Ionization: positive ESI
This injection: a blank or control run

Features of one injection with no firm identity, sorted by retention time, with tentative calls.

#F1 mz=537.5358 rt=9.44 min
strong (>30%): 282.2798 [C18H36NO+]
medium (5-30%): 267.0359 281.2949 [C18H37N2+] 283.0303 283.2823 285.0448 299.3066 [C18H39N2O+]
weak (<5%): 223.0621 268.0392 281.0526 284.0277 285.0116 286.0433 299.0633 300.3114 355.0694 363.1657 537.5332 [C34H69N2O2+ precursor]
Interpretation: C34H69N2O2+; most likely C34H68N2O2 as [M+H]+. No structure assigned. A better scan would help confirm this.
Candidates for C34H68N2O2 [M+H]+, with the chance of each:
N-[2-(hexadecanoylamino)ethyl]hexadecanamide, CCCCCCCCCCCCCCCC(=O)NCCNC(=O)CCCCCCCCCCCCCCC: 0.25
2-hexyl-N-[2-(2-hexyldecanoylamino)ethyl]decanamide, CCCCCCCCC(CCCCCC)C(=O)NCCNC(=O)C(CCCCCC)CCCCCCCC: 0.04
18-(hexadecanoylamino)octadecanamide, CCCCCCCCCCCCCCCC(=O)NCCCCCCCCCCCCCCCCCC(N)=O: 0.03
2-[2-(hexadecanoylamino)ethyl]hexadecanamide, CCCCCCCCCCCCCCCC(=O)NCCC(CCCCCCCCCCCCCC)C(N)=O: 0.03
none of these: 0.65

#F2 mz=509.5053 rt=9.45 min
strong (>30%): 254.2486 [C16H32NO+] 282.2794 [C18H36NO+]
medium (5-30%): 226.2167 [C14H28NO+] 253.2631 [C16H33N2+] 255.2514 271.2745 [C16H35N2O+] 281.2983 283.2831 299.3060 [C18H39N2O+] 310.3121 [C20H40NO+ (loss of C12H25NO)]
weak (<5%): 272.2778 300.3106 506.4770 507.4740 509.4986
Interpretation: Tentatively N-[2-(tetradecanoylamino)ethyl]hexadecanamide, CCCCCCCCCCCCCCCC(=O)NCCNC(=O)CCCCCCCCCCCCC or a related isomer (C32H64N2O2, [M+H]+). Class: Fatty Acyls.
Candidates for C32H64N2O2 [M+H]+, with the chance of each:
N-[2-(tetradecanoylamino)ethyl]hexadecanamide, CCCCCCCCCCCCCCCC(=O)NCCNC(=O)CCCCCCCCCCCCC: 0.50
none of these: 0.50

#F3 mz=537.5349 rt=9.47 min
strong (>30%): 282.2801 [C18H36NO+]
medium (5-30%): 267.0359 281.0506 281.2961 [C18H37N2+] 283.0307 283.2816 285.0439 299.0626 299.3066 [C18H39N2O+]
weak (<5%): 269.0281 284.0295 284.2878 286.0470 300.3069 356.0663 537.5365 [C34H69N2O2+ precursor]
Interpretation: C34H69N2O2+; most likely C34H68N2O2 as [M+H]+. No structure assigned. A better scan would help confirm this.
Candidates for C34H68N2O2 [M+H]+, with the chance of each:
N-[2-(hexadecanoylamino)ethyl]hexadecanamide, CCCCCCCCCCCCCCCC(=O)NCCNC(=O)CCCCCCCCCCCCCCC: 0.19
2-hexyl-N-[2-(2-hexyldecanoylamino)ethyl]decanamide, CCCCCCCCC(CCCCCC)C(=O)NCCNC(=O)C(CCCCCC)CCCCCCCC: 0.04
none of these: 0.77

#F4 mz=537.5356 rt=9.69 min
strong (>30%): 282.2791 [C18H36NO+]
medium (5-30%): 225.0432 267.0006 267.0357 281.2953 [C18H37N2+] 283.2839 299.3047 [C18H39N2O+] 355.0701
weak (<5%): 207.0337 281.0518 284.0305 284.2924 285.0129 299.0627 300.3075 357.0692 535.3125 537.5434
Interpretation: Tentatively N-(1-amino-3-hydroxyoctadec-4-en-2-yl)hexadecanamide, CCCCCCCCCCCCCC=CC(O)C(CN)NC(=O)CCCCCCCCCCCCCCC or a related isomer (C34H68N2O2, [M+H]+). A better scan would help confirm this.
Candidates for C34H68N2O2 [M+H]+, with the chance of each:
N-(1-amino-3-hydroxyoctadec-4-en-2-yl)hexadecanamide, CCCCCCCCCCCCCC=CC(O)C(CN)NC(=O)CCCCCCCCCCCCCCC: 0.54
none of these: 0.46

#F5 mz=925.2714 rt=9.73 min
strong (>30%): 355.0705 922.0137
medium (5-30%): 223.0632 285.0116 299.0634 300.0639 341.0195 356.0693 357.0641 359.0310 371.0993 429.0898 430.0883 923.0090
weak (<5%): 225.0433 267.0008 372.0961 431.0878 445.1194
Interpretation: Likely siloxane background ion. A better scan would help confirm this.

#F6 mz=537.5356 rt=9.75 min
strong (>30%): 282.2795 [C18H36NO+]
medium (5-30%): 267.0348 281.2955 [C18H37N2+] 283.0264 283.2833 299.3048 [C18H39N2O+] 357.0641 537.5299 [C34H69N2O2+ precursor]
weak (<5%): 223.0646 224.0656 285.0124 299.0628 300.3134 356.0695 365.1769 535.2796 535.3474
Interpretation: Ion formula probably C34H69N2O2+. A better scan would help confirm this.
Candidates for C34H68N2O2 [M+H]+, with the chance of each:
N-[2-(hexadecanoylamino)ethyl]hexadecanamide, CCCCCCCCCCCCCCCC(=O)NCCNC(=O)CCCCCCCCCCCCCCC: 0.32
2-hexyl-N-[2-(2-hexyldecanoylamino)ethyl]decanamide, CCCCCCCCC(CCCCCC)C(=O)NCCNC(=O)C(CCCCCC)CCCCCCCC: 0.04
none of these: 0.64

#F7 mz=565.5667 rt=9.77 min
strong (>30%): 282.2801 [C18H36NO+] 310.3113 [C20H40NO+]
medium (5-30%): 209.1171 237.1115 281.2950 [C18H37N2+] 283.2824 299.3069 [C18H39N2O+] 300.3069 309.3270 [C20H41N2+] 311.3146 327.3372 [C20H43N2O+] 328.3412 565.5626 [C36H73N2O2+ precursor]
weak (<5%): 284.2834 312.3188 563.3749
Interpretation: [M+H]+ of C36H72N2O2; probably N-[2-(hexadecanoylamino)ethyl]octadecanamide, CCCCCCCCCCCCCCCCCC(=O)NCCNC(=O)CCCCCCCCCCCCCCC or a near isomer. Class: Fatty Acyls.
Candidates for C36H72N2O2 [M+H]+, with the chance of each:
N-[2-(hexadecanoylamino)ethyl]octadecanamide, CCCCCCCCCCCCCCCCCC(=O)NCCNC(=O)CCCCCCCCCCCCCCC: 0.73
none of these: 0.27

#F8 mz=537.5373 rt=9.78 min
strong (>30%): 282.2792 [C18H36NO+]
medium (5-30%): 223.0638 281.2969 283.2826 299.0600 299.3067 [C18H39N2O+] 300.3093 355.0689
weak (<5%): 225.0479 281.0536 284.2839 363.1659 363.7937 535.2725 535.3214 537.5372 [C34H69N2O2+ precursor]
Interpretation: Ion formula probably C34H69N2O2+. A better scan would help confirm this.
Candidates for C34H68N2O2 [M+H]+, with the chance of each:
N-[2-(hexadecanoylamino)ethyl]hexadecanamide, CCCCCCCCCCCCCCCC(=O)NCCNC(=O)CCCCCCCCCCCCCCC: 0.28
2-hexyl-N-[2-(2-hexyldecanoylamino)ethyl]decanamide, CCCCCCCCC(CCCCCC)C(=O)NCCNC(=O)C(CCCCCC)CCCCCCCC: 0.04
none of these: 0.68

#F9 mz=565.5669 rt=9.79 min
strong (>30%): 282.2795 [C18H36NO+] 310.3112 [C20H40NO+]
medium (5-30%): 209.1173 237.1126 281.2953 [C18H37N2+] 283.2827 299.3060 [C18H39N2O+] 309.3268 [C20H41N2+] 311.3156 327.3368 [C20H43N2O+] 328.3403 565.5646 [C36H73N2O2+ precursor]
weak (<5%): 153.0540 210.1211 300.3100
Interpretation: [M+H]+ of C36H72N2O2; probably N-[2-(hexadecanoylamino)ethyl]octadecanamide, CCCCCCCCCCCCCCCCCC(=O)NCCNC(=O)CCCCCCCCCCCCCCC or a near isomer. Class: Fatty Acyls.
Candidates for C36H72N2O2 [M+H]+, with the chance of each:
N-[2-(hexadecanoylamino)ethyl]octadecanamide, CCCCCCCCCCCCCCCCCC(=O)NCCNC(=O)CCCCCCCCCCCCCCC: 0.79
none of these: 0.21

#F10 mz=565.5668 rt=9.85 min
strong (>30%): 282.2799 [C18H36NO+] 310.3115 [C20H40NO+]
medium (5-30%): 281.2953 [C18H37N2+] 283.2832 299.3065 [C18H39N2O+] 300.3098 309.3271 [C20H41N2+] 311.3139 327.3369 [C20H43N2O+] 565.5655 [C36H73N2O2+ precursor]
weak (<5%): 328.3413
Interpretation: [M+H]+ of C36H72N2O2; probably N-[2-(hexadecanoylamino)ethyl]octadecanamide, CCCCCCCCCCCCCCCCCC(=O)NCCNC(=O)CCCCCCCCCCCCCCC or a near isomer. Class: Fatty Acyls.
Candidates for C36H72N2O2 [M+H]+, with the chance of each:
N-[2-(hexadecanoylamino)ethyl]octadecanamide, CCCCCCCCCCCCCCCCCC(=O)NCCNC(=O)CCCCCCCCCCCCCCC: 0.73
none of these: 0.27

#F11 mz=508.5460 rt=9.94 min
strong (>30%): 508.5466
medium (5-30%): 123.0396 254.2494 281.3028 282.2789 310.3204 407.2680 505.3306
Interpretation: Ion formula probably C34H70NO+.
